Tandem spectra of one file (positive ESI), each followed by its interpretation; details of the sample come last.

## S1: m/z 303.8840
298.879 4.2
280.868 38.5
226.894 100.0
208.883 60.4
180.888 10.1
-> Likely inorganic or metal-containing ion. RT = 1.6 min

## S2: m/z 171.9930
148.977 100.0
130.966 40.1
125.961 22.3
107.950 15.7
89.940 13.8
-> Likely inorganic or metal-containing ion. RT = 1.6 min

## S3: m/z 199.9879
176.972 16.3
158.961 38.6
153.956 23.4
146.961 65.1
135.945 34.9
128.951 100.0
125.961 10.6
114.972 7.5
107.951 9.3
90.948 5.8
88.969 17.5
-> Likely inorganic or metal-containing ion. RT = 1.6 min

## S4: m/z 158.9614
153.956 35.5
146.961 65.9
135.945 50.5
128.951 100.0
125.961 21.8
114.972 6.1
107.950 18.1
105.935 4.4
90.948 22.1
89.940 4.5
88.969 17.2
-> Likely inorganic or metal-containing ion. RT = 1.6 min

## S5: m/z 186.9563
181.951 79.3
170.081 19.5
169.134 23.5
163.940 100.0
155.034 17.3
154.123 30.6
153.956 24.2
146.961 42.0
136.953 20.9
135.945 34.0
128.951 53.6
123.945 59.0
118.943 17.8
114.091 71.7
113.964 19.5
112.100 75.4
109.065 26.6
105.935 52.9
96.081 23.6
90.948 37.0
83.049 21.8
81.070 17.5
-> Likely inorganic or metal-containing ion. This scan alone may not settle the call. RT = 1.7 min

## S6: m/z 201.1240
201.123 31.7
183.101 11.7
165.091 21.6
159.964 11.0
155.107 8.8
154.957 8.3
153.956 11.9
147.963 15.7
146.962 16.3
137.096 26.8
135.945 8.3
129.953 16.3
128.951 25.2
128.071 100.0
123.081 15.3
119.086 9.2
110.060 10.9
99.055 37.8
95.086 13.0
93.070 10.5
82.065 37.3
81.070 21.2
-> Losses from the precursor: C3H9NO2 to 110.060. Small ions: 155.107 C9H15O2+, 137.096 C9H13O+, 128.071 C6H10NO2+, 119.086 C9H11+, 99.055 C4H7N2O+, 95.086 C7H11+, 93.070 C7H9+, 82.065 C5H8N+, 81.070 C6H9+. RT = 1.7 min

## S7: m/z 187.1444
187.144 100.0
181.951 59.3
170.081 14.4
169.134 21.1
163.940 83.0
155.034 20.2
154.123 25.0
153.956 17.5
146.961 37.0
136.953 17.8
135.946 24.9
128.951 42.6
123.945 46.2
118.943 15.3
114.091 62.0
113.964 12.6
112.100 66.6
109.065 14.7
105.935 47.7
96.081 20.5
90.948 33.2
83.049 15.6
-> Likely formula C9H18N2O2 ([M+H]+, ion C9H19N2O2+). Much of the strong signal is not assigned to this ion. RT = 1.7 min

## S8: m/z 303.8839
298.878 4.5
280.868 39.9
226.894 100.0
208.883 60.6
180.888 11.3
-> Likely inorganic or metal-containing ion. RT = 1.7 min

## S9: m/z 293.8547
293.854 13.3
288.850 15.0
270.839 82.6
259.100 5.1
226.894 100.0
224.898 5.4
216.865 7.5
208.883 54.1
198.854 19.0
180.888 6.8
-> Likely inorganic or metal-containing ion. RT = 1.7 min

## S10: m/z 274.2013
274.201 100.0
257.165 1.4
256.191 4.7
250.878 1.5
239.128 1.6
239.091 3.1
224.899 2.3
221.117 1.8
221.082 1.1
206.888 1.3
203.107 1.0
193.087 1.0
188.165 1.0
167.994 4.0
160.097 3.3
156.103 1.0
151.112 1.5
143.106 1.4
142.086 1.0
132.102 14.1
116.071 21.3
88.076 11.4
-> Best ion formula, uncertain: C14H28NO4+. RT = 1.7 min.
Assigned peaks: 274.201 precursor; 256.191 C14H26NO3+; 188.165 C10H22NO2+; 160.097 C7H14NO3+; 156.103 C8H14NO2+; 143.106 C8H15O2+; 142.086 C7H12NO2+; 132.102 C6H14NO2+; 116.071 C5H10NO2+; 88.076 C4H10NO+

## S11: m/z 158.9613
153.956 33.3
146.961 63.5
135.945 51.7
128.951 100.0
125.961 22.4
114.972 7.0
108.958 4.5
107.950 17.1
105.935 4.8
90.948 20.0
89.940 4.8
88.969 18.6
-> Likely inorganic or metal-containing ion. RT = 1.7 min

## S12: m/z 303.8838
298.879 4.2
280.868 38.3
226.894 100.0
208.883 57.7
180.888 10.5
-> Likely inorganic or metal-containing ion. RT = 1.8 min

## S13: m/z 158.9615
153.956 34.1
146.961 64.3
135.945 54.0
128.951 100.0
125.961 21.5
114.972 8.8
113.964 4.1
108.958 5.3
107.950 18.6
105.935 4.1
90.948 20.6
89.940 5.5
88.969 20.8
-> Likely inorganic or metal-containing ion. RT = 1.9 min

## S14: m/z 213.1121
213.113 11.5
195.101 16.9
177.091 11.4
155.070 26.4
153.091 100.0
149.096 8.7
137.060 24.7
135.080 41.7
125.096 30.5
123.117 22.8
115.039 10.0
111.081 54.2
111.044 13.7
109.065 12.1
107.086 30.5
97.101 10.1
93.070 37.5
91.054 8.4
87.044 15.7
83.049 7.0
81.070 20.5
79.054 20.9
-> Composition C11H17O4+; not identified further. This scan alone may not settle the call. RT = 1.9 min.
Assigned peaks: 213.113 precursor; 195.101 C11H15O3+; 177.091 C11H13O2+; 155.070 C8H11O3+; 153.091 C9H13O2+; 149.096 C10H13O+; 137.060 C8H9O2+; 135.080 C9H11O+; 125.096 C8H13O+; 123.117 C9H15+; 115.039 C5H7O3+; 111.081 C7H11O+; 111.044 C6H7O2+; 109.065 C7H9O+; 107.086 C8H11+; 97.101 C7H13+; 93.070 C7H9+; 91.054 C7H7+; 87.044 C4H7O2+; 83.049 C5H7O+; 81.070 C6H9+; 79.054 C6H7+

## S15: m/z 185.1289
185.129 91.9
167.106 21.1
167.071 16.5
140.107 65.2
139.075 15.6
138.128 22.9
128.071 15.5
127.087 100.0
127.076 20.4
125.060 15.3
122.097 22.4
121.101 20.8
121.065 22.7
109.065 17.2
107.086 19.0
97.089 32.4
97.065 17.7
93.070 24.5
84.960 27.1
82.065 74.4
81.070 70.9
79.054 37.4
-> Composition C9H17N2O2+; not identified further. This scan alone may not settle the call. RT = 1.9 min.
Assigned peaks: 185.129 precursor; 140.107 C8H14NO+; 139.075 C8H11O2+; 128.071 C6H10NO2+; 127.087 C6H11N2O+; 127.076 C7H11O2+; 125.060 C7H9O2+; 122.097 C8H12N+; 121.065 C8H9O+; 109.065 C7H9O+; 107.086 C8H11+; 97.065 C6H9O+; 93.070 C7H9+; 82.065 C5H8N+; 81.070 C6H9+; 79.054 C6H7+

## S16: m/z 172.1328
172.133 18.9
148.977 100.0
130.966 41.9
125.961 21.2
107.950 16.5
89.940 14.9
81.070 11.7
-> Composition C9H18NO2+; not identified further. Much of the strong signal is not assigned to this ion. RT = 1.9 min

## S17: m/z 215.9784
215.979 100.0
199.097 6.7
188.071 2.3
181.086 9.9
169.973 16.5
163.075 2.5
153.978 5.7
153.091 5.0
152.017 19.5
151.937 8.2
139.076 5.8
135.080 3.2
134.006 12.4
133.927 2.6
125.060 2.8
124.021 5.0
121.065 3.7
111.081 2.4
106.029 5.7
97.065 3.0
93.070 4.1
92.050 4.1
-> [M+H]+ of C7H5NO3S2; probably 2-Benzothiazolesulfonic acid, O=S(=O)(O)c1nc2ccccc2s1 or a near isomer. RT = 2.0 min

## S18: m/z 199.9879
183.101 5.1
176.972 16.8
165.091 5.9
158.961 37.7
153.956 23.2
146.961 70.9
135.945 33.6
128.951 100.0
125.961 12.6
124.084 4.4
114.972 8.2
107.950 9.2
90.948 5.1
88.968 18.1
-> Likely inorganic or metal-containing ion. RT = 2.0 min

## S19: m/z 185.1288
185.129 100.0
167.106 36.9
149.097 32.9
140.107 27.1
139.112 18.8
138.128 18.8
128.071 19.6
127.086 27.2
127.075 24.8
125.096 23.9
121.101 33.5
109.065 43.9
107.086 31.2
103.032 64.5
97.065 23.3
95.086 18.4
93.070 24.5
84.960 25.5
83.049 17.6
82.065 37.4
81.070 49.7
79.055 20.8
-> Best ion formula, uncertain: C9H17N2O2+. RT = 2.0 min.
Assigned peaks: 185.129 precursor; 140.107 C8H14NO+; 128.071 C6H10NO2+; 127.086 C6H11N2O+; 127.075 C7H11O2+; 125.096 C8H13O+; 109.065 C7H9O+; 107.086 C8H11+; 97.065 C6H9O+; 95.086 C7H11+; 93.070 C7H9+; 83.049 C5H7O+; 82.065 C5H8N+; 81.070 C6H9+; 79.055 C6H7+

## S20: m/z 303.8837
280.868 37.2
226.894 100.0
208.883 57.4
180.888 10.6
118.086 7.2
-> Likely inorganic or metal-containing ion. RT = 2.0 min

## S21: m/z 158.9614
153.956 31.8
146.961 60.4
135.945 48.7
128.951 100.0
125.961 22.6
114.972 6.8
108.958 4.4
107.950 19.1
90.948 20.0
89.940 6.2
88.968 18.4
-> Likely inorganic or metal-containing ion. RT = 2.1 min

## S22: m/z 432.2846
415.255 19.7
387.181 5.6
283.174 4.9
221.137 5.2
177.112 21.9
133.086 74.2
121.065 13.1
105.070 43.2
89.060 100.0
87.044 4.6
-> Small ions: 105.070 C8H9+, 89.060 C4H9O2+. Commonly read as 89.060 (polyethylene glycol unit), though other structures fit. RT = 2.1 min

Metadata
Organism or sample type: Marinobacter
Acquired on: Q Exactive
Study design: Small molecules were examined in the inhibitory zone of Marinobacter cultures. Cultures appear to be grown with and without 3 mM iron, with A and B series replicates, and compared by LC-MS/MS.
Preparation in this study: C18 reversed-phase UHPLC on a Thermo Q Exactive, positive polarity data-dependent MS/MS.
Treatment: iron 3 mM
Data set: Bacterial inhibitory zone exp 20190118
Accession: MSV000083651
